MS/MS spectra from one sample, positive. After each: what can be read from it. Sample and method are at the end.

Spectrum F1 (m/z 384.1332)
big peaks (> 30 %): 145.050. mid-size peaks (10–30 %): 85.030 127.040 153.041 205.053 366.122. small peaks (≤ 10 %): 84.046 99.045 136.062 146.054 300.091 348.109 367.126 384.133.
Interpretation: Mass differences fit H2O to 366.122. Fragments with one fitting formula: 127.040 C6H7O3+, 99.045 C5H7O2+. Eluted at 26 s.

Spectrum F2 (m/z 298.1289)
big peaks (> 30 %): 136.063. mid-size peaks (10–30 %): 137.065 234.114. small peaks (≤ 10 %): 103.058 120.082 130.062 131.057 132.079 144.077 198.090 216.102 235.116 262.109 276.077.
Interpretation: Ion formula C14H20NO6+; adduct and structure open. A better scan would help confirm this. Much of the strong signal is not assigned to this ion. Eluted at 37 s.

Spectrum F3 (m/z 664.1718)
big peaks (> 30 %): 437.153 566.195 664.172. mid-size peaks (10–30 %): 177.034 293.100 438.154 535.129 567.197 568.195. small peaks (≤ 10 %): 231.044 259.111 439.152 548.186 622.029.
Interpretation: Mass differences fit H3PO4 to 566.195, C5H7NO3 to 535.129. Eluted at 40 s.

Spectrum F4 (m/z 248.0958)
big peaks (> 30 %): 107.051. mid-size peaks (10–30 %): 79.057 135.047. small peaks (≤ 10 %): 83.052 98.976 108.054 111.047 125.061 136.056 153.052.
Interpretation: Tentative formulas, best first: C10H18NO4S+ 0.08. Fragments with one fitting formula: 125.061 C7H9O2+. Eluted at 48 s.

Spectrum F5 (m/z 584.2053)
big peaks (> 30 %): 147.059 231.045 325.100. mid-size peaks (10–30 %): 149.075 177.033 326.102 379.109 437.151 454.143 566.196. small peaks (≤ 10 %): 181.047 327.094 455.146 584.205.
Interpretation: Best ion formula, uncertain: C21H38N5O10S2+. (p = 0.52). Eluted at 105 s.
Peak formulas, by exact mass: 147.059 C5H11N2OS+ | 149.075 C5H13N2OS+ | 566.196 C21H36N5O9S2+ | 584.205 C21H38N5O10S2+ (precursor)

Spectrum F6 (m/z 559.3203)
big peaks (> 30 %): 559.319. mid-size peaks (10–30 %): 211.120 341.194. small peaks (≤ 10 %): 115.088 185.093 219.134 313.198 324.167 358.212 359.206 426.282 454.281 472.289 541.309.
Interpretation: C23H43N8O8+; most likely C23H42N8O8 as [M+H]+. No structure assigned. (p = 0.73). Eluted at 140 s.
Peak formulas, by exact mass: 115.088 C5H11N2O+ | 185.093 C8H13N2O3+ | 211.120 C9H15N4O2+ | 219.134 C9H19N2O4+ | 454.281 C20H36N7O5+ | 472.289 C20H38N7O6+ | 541.309 C23H41N8O7+ | 559.319 C23H43N8O8+ (precursor)

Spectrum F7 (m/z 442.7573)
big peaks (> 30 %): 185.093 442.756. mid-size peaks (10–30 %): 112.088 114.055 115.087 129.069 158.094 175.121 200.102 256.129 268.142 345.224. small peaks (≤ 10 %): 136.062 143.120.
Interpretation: Fragments with one fitting formula: 115.087 C5H11N2O+, 114.055 C5H8NO2+. Eluted at 149 s.

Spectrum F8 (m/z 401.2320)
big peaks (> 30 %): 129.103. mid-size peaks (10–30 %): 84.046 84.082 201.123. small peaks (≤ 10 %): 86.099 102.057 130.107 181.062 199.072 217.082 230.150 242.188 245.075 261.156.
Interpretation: Fragments with one fitting formula: 84.082 C5H10N+, 84.046 C4H6NO+. Eluted at 161 s.

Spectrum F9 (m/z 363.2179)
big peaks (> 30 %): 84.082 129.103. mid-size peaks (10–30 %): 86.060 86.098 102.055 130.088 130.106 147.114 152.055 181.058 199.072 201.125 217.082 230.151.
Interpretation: Fragments with one fitting formula: 102.055 C4H8NO2+, 86.098 C5H12N+, 86.060 C4H8NO+, 84.082 C5H10N+. Eluted at 163 s.

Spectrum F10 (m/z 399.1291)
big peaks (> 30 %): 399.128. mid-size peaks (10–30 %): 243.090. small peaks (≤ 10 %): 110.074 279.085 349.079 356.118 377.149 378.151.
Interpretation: [M+Na]+ of C17H20N4O6, probably Riboflavin, Cc1cc2nc3c(=O)[nH]c(=O)nc-3n(CC(O)C(O)C(O)CO)c2cc1C. Eluted at 169 s.

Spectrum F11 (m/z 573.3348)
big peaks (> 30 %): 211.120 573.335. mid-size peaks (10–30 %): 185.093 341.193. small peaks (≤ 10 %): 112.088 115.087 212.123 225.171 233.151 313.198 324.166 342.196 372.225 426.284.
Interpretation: C24H45N8O8+; most likely C24H44N8O8 as [M+H]+. No structure assigned. (p = 0.74). Eluted at 171 s.
Peak formulas, by exact mass: 112.088 C5H10N3+ | 115.087 C5H11N2O+ | 185.093 C8H13N2O3+ | 211.120 C9H15N4O2+ | 225.171 C11H21N4O+ | 372.225 C16H30N5O5+ | 573.335 C24H45N8O8+ (precursor)

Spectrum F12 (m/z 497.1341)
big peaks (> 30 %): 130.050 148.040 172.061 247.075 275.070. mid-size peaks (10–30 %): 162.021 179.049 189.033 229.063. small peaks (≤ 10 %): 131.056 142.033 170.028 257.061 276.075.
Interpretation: C20H25N4O9S+; most likely C20H24N4O9S as [M+H]+. No structure assigned. Class: Carboxylic acids and derivatives. (p = 0.81). Eluted at 177 s.
Ranked candidates for C20H24N4O9S [M+H]+: CC(=O)NC(CCC(=O)NC(CSC(=O)c1ccccc1NC=O)C(=O)NCC(=O)O)C(=O)O (in silico): 0.10 | not listed: 0.90
Peak formulas, by exact mass: 130.050 C5H8NO3+ | 142.033 C6H8NOS+ | 148.040 C8H6NO2+ | 170.028 C7H8NO2S+ | 172.061 C7H10NO4+ | 189.033 C6H9N2O3S+ | 229.063 C12H9N2O3+

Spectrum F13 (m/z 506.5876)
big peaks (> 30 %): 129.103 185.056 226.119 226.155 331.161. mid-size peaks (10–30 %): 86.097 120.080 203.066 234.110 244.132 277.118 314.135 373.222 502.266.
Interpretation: Fragments with one fitting formula: 129.103 C6H13N2O+, 86.097 C5H12N+. Eluted at 181 s.

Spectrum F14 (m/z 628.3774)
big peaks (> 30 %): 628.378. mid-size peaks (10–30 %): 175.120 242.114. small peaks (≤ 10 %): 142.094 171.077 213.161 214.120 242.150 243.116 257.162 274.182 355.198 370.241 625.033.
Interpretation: C27H50N9O8+; most likely C27H49N9O8 as [M+H]+. No structure assigned. (p = 0.80). Eluted at 183 s.
Peak formulas, by exact mass: 171.077 C7H11N2O3+ | 175.120 C6H15N4O2+ | 213.161 C11H21N2O2+ | 214.120 C9H16N3O3+ | 257.162 C11H21N4O3+ | 274.182 C17H24NO2+ | 355.198 C16H27N4O5+ | 628.378 C27H50N9O8+ (precursor)

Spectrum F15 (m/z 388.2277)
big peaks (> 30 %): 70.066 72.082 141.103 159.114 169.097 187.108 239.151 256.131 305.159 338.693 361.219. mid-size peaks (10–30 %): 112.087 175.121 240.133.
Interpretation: Tentative formulas, best first: C18H34N3O4S+ 0.12. Mass differences fit HCN to 361.219. Fragments with one fitting formula: 72.082 C4H10N+, 70.066 C4H8N+. Eluted at 185 s.

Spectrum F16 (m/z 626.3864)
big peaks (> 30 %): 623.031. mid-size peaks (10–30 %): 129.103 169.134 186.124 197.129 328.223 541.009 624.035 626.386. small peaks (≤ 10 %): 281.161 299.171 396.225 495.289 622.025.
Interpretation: C29H52N7O8+; most likely C29H51N7O8 as [M+H]+. No structure assigned. Much of the strong signal is not assigned to this ion. Eluted at 185 s.

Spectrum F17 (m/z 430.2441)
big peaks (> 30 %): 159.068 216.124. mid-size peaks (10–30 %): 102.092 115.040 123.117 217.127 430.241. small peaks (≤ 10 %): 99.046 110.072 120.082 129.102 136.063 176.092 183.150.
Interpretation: [M+H]+ of C21H35NO8, probably COC(=O)CCC(=O)OCCN1C(C)(C)CC(OC(=O)CCC(=O)OC)CC1(C)C. Class: Carboxylic acids and derivatives. (p = 0.77). Eluted at 206 s.
Ranked candidates for C21H35NO8 [M+H]+: COC(=O)CCC(=O)OCCN1C(C)(C)CC(OC(=O)CCC(=O)OC)CC1(C)C: 0.77 | not listed: 0.23
Peak formulas, by exact mass: 102.092 C5H12NO+ | 115.040 C5H7O3+ | 120.082 C8H10N+ | 123.117 C9H15+ | 159.068 C10H9NO+• | 176.092 C7H14NO4+ | 216.124 C10H18NO4+ | 430.241 C21H36NO8+ (precursor)

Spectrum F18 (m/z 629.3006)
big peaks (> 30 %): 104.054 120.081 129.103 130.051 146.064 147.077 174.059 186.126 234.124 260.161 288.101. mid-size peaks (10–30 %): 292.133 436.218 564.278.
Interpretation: Fragments with one fitting formula: 130.051 C5H8NO3+, 120.081 C8H10N+. Eluted at 214 s.

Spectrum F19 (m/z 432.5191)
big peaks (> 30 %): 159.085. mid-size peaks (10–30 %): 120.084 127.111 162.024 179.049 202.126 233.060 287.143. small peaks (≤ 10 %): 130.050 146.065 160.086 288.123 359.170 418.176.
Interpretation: Fragments with one fitting formula: 130.050 C5H8NO3+. Eluted at 215 s.

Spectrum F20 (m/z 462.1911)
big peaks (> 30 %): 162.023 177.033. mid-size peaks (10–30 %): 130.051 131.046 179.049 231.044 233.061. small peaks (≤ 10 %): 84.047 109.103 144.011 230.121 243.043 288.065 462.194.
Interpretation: C19H32N3O8S+; most likely C19H31N3O8S as [M+H]+. No structure assigned. Class: Carboxylic acids and derivatives. (p = 0.86). Eluted at 217 s.
Peak formulas, by exact mass: 109.103 C8H13+ | 130.051 C5H8NO3+ | 131.046 C4H7N2O3+ | 162.023 C5H8NO3S+ | 230.121 C11H20NO2S+ | 288.065 C10H14N3O5S+ | 462.194 C19H32N3O8S+ (precursor)

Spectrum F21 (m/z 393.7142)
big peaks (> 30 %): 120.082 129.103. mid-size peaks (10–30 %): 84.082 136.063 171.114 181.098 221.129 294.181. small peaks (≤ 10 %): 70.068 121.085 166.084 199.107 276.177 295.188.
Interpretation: Fragments with one fitting formula: 120.082 C8H10N+, 84.082 C5H10N+. Eluted at 230 s.

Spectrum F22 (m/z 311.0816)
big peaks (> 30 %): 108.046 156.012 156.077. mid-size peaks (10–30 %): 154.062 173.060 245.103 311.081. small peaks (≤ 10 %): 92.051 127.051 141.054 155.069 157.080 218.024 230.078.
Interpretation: [M+H]+ of C12H14N4O4S, probably Sulfadimethoxine, COc1cc(NS(=O)(=O)c2ccc(N)cc2)nc(OC)n1. Class: Benzene and substituted derivatives. (p = 0.79). Eluted at 234 s.
Ranked candidates for C12H14N4O4S [M+H]+: Sulfadimethoxine, COc1cc(NS(=O)(=O)c2ccc(N)cc2)nc(OC)n1: 0.79 | sulphamoprine, COc1cc(OC)nc(NS(=O)(=O)c2ccc(N)cc2)n1: 0.09 | Sulfadoxine, COc1ncnc(NS(=O)(=O)c2ccc(N)cc2)c1OC: 0.05 | not listed: 0.07
Peak formulas, by exact mass: 92.051 C6H6N+ | 108.046 C6H6NO+ | 127.051 C5H7N2O2+ | 154.062 C6H8N3O2+ | 156.012 C6H6NO2S+ | 156.077 C6H10N3O2+ | 218.024 C6H8N3O4S+ | 245.103 C12H13N4O2+ | 311.081 C12H15N4O4S+ (precursor)

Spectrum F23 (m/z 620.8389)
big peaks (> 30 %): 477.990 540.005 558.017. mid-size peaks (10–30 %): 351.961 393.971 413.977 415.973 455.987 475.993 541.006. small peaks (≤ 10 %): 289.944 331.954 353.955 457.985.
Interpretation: Reads as inorganic or metal-containing ion. (p = 0.80). Eluted at 234 s.

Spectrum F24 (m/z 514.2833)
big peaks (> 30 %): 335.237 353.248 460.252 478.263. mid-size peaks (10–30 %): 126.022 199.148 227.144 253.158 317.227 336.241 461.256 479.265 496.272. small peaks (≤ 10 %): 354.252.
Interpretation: [M+H]+ of C26H43NO7S, probably 7-oxo-taurodeoxycholate, CC(CCC(=O)NCCS(=O)(=O)O)C1CCC2C3C(=O)CC4CC(O)CCC4(C)C3CC(O)C12C. Class: Steroids and steroid derivatives. (p = 0.70). Eluted at 247 s.
Ranked candidates for C26H43NO7S [M+H]+: 7-oxo-taurodeoxycholate, CC(CCC(=O)NCCS(=O)(=O)O)C1CCC2C3C(=O)CC4CC(O)CCC4(C)C3CC(O)C12C: 0.70 | not listed: 0.30
Peak formulas, by exact mass: 126.022 C2H8NO3S+ | 199.148 C15H19+ | 227.144 C16H19O+ | 253.158 C18H21O+ | 317.227 C24H29+ | 335.237 C24H31O+ | 353.248 C24H33O2+ | 460.252 C26H38NO4S+ | 478.263 C26H40NO5S+ | 496.272 C26H42NO6S+

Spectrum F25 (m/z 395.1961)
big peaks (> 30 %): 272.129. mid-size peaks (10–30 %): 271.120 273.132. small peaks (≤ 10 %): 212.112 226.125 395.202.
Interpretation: Best ion formula, uncertain: C23H27N2O4+. A better scan would help confirm this. (p = 0.79). Eluted at 284 s.
Peak formulas, by exact mass: 271.120 C16H17NO3+• | 272.129 C16H18NO3+ | 395.202 C23H27N2O4+ (precursor)

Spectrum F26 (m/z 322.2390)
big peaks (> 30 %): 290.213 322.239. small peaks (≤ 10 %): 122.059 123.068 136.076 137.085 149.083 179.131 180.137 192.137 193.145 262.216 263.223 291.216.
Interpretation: [M+H]+ of C19H31NO3; a weak lead is methyl 12-(5-hydroxy-6-methyl-2-pyridinyl)dodecanoate, COC(=O)CCCCCCCCCCCc1ccc(O)c(C)n1 or something close to it. (p = 0.51). Eluted at 288 s.
Ranked candidates for C19H31NO3 [M+H]+: methyl 12-(5-hydroxy-6-methyl-2-pyridinyl)dodecanoate, COC(=O)CCCCCCCCCCCc1ccc(O)c(C)n1: 0.27 | not listed: 0.73
Peak formulas, by exact mass: 136.076 C8H10NO+ | 179.131 C11H17NO+• | 262.216 C17H28NO+ | 290.213 C18H28NO2+ | 322.239 C19H32NO3+ (precursor)

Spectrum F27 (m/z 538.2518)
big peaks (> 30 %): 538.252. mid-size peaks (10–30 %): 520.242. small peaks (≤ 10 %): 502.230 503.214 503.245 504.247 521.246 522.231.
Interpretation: Tentative formulas, best first: C23H40NO13+ 0.80; C27H42NO6P2+ 0.11. If right, neutral C23H39NO13, [M+H]+. If C23H40NO13+: fragments: 520.242 C23H38NO12+, 503.214 C23H35O12+, 502.230 C23H36NO11+. Mass differences fit H2O to 520.242, 2 H2O to 502.230. Eluted at 296 s.

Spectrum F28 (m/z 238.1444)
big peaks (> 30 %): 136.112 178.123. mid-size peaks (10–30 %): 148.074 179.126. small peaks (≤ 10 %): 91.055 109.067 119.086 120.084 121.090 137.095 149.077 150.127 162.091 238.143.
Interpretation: C13H20NO3+; most likely C13H19NO3 as [M+H]+. No structure assigned. (p = 0.84). Eluted at 301 s.
Peak formulas, by exact mass: 119.086 C9H11+ | 136.112 C9H14N+ | 178.123 C11H16NO+ | 238.143 C13H20NO3+ (precursor)

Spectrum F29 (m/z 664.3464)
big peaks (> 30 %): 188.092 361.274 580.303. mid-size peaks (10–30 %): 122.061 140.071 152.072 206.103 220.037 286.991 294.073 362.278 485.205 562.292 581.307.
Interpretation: C31H55NO12P+; most likely C31H54NO12P as [M+H]+. No structure assigned. (p = 0.80). Eluted at 370 s.
Ranked candidates for C31H54NO12P [M+H]+: CCCCCC=CCC=CCC=CCC=CCCCC(=O)OC(CO)COP(=O)(O)OCCNCC1(O)OCC(O)C(O)C1O (in silico): 0.13 | CCCCCC=CCC=CCC=CCC=CCCCC(=O)OCC(O)COP(=O)(O)OCCNCC1(O)OCC(O)C(O)C1O (in silico): 0.06 | not listed: 0.81
Peak formulas, by exact mass: 122.061 C7H8NO+ | 140.071 C7H10NO2+ | 152.072 C8H10NO2+ | 188.092 C8H14NO4+ | 206.103 C8H16NO5+ | 220.037 C7H11NO5P+ | 361.274 C23H37O3+

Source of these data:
Organism: Mus musculus
Acquired on: impact
Method: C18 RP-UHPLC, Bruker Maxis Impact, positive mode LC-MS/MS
Keywords: GNPS, Metabolomics, mus musculus
